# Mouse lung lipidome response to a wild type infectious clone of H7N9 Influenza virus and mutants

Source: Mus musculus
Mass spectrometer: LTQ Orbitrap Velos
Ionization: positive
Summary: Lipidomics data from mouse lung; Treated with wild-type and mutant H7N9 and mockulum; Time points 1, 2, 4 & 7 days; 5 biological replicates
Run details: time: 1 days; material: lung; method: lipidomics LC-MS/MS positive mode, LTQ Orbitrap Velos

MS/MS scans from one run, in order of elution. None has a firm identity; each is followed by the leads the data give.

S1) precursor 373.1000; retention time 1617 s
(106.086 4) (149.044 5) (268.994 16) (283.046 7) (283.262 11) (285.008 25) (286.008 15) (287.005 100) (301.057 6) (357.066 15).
Ranked ion formulas (unconfirmed): C18H17N2O7+, score 0.15.

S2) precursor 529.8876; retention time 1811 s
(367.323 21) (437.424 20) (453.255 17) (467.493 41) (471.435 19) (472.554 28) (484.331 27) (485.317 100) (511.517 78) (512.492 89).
Likely inorganic or metal-containing ion. A better scan would help confirm this.

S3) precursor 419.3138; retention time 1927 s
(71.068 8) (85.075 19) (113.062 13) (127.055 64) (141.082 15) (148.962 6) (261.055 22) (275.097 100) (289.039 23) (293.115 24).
Small ions: 127.055 C10H7+, 85.075 C4H9N2+.

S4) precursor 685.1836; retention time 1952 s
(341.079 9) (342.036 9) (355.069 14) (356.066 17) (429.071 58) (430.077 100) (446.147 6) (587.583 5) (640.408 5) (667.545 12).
Likely siloxane background ion. A better scan would help confirm this.

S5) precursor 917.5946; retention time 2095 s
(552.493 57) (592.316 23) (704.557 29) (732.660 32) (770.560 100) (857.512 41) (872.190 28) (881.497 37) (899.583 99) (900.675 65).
Mass differences fit H2O to 899.583.

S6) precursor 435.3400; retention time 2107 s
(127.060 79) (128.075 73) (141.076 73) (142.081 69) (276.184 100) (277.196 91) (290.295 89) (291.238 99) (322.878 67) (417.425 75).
Small ions: 141.076 C5H9N4O+.

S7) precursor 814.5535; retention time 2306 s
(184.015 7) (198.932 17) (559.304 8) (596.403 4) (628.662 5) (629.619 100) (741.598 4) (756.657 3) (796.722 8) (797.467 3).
Best ion formula, uncertain: C44H81NO10P+.
Assigned peaks: 184.015 = C7H7NO3P+; 629.619 = C43H81O2+

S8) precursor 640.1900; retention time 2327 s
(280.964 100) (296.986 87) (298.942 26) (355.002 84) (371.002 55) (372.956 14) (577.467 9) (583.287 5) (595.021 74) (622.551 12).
Likely siloxane background ion. A better scan would help confirm this.

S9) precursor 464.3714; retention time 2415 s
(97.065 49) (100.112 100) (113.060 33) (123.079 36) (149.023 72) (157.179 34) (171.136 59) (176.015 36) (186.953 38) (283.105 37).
Composition C28H50NO4+; not identified further.

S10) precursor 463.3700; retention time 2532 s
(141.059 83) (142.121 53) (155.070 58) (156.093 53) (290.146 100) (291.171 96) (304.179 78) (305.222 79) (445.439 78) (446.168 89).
Small ions: 155.070 C8H11O3+.

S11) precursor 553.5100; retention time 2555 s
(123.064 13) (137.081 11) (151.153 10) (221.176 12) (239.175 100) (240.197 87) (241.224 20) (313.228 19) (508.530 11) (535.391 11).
No confident match or formula.

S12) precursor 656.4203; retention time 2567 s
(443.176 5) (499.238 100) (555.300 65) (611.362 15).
Mass differences fit C2H7N to 611.362. Ranked ion formulas (unconfirmed): C31H62NO13+, score 0.26.

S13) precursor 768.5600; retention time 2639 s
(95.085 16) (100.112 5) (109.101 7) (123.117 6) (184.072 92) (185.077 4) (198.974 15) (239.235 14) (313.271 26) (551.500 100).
Small ions: 123.117 C9H15+, 109.101 C8H13+, 100.112 C6H14N+, 95.085 C7H11+.

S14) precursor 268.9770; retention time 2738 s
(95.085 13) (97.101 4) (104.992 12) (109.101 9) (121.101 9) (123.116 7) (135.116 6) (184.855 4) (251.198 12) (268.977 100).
No confident match or formula.

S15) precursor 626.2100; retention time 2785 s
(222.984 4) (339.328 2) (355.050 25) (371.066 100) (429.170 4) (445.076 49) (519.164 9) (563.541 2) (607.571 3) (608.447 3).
Likely siloxane background ion. A better scan would help confirm this.

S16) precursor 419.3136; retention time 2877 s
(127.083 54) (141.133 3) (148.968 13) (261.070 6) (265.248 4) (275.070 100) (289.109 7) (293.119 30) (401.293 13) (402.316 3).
Best ion formula, uncertain: C26H43O4+. A better scan would help confirm this. Much of the strong signal is not assigned to this ion.

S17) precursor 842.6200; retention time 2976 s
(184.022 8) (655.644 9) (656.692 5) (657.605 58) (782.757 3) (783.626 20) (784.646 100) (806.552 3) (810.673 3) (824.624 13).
Best ion formula, uncertain: C47H89NO9P+.

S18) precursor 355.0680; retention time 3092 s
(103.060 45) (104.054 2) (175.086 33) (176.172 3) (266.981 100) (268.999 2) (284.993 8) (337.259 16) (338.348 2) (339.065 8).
Likely siloxane background ion. A better scan would help confirm this.

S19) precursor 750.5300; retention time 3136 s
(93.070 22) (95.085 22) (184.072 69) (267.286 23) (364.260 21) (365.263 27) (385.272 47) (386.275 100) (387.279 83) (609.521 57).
Small ions: 95.085 C7H11+, 93.070 C7H9+.

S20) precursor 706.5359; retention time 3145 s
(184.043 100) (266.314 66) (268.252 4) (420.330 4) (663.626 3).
Best ion formula, uncertain: C38H77NO8P+. Likely class: Glycerophospholipids.

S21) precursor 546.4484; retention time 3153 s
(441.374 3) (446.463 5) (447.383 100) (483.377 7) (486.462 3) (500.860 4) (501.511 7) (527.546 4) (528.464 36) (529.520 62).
Best ion formula, uncertain: C34H60NO4+. Likely class: Prenol lipids.
Assigned peaks: 447.383 = C29H51O3+ loss of C5H9NO

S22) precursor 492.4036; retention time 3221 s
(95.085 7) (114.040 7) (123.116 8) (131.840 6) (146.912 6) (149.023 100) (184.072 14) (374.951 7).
Small ions: 123.116 C9H15+, 95.085 C7H11+.

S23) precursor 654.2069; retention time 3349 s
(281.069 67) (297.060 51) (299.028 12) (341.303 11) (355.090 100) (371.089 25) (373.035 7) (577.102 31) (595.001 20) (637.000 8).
Likely siloxane background ion. A better scan would help confirm this.

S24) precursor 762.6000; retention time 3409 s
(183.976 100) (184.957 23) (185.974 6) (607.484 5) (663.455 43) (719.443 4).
Best ion formula, uncertain: C42H85NO8P+. A better scan would help confirm this.

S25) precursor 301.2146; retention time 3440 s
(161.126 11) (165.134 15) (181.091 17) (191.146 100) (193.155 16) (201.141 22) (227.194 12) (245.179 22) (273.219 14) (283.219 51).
Composition C20H29O2+; not identified further. A better scan would help confirm this. Much of the strong signal is not assigned to this ion.

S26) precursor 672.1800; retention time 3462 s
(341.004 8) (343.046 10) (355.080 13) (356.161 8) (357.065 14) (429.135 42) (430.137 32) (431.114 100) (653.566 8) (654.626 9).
Likely siloxane background ion. A better scan would help confirm this.

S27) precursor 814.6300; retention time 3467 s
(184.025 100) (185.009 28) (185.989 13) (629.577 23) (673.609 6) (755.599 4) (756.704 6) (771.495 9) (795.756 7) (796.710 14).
Best ion formula, uncertain: C46H89NO8P+. A better scan would help confirm this.

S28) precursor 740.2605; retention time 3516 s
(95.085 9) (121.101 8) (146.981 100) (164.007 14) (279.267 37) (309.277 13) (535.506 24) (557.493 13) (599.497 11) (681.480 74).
Small ions: 121.101 C9H13+, 95.085 C7H11+.

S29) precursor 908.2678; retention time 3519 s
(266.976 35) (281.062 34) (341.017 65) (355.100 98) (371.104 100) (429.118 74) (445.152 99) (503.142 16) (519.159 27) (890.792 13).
Likely siloxane background ion. A better scan would help confirm this.

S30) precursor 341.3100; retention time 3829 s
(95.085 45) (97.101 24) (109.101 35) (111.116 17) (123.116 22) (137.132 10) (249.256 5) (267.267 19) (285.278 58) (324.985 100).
Small ions: 137.132 C10H17+, 123.116 C9H15+, 111.116 C8H15+, 109.101 C8H13+, 97.101 C7H13+, 95.085 C7H11+.

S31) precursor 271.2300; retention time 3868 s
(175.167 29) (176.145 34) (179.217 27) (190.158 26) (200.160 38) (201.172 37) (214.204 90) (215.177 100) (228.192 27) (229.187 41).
No annotation.

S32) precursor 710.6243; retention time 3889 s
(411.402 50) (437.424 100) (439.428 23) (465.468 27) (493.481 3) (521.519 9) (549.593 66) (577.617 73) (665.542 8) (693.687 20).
Composition C43H84NO6+; not identified further. A better scan would help confirm this.

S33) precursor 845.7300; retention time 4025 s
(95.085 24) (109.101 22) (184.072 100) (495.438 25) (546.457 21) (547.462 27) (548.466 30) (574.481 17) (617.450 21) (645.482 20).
Small ions: 109.101 C8H13+, 95.085 C7H11+.

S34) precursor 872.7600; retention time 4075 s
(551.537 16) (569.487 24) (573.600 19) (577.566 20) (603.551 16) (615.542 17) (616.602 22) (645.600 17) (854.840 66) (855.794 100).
Best ion formula, uncertain: C55H102NO6+. A better scan would help confirm this.
